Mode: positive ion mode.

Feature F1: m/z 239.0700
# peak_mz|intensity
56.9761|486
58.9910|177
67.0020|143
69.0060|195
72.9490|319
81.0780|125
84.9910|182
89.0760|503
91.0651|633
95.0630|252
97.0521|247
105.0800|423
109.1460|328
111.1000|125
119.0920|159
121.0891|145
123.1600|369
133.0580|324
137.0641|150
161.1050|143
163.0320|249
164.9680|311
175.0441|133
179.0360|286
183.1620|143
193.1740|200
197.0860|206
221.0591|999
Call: Ion formula probably C15H11O3+. Much of the strong signal is not assigned to this ion. Retention 629 s.

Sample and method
Species: Homo sapiens
Acquired on: Orbitrap Eclipse
Study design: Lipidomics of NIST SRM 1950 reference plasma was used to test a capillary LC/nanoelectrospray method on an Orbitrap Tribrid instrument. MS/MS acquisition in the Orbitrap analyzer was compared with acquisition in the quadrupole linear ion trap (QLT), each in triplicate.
Material: plasma (NIST SRM 1950 reference material)
Method: MS/MS in quadrupole linear ion trap
Project: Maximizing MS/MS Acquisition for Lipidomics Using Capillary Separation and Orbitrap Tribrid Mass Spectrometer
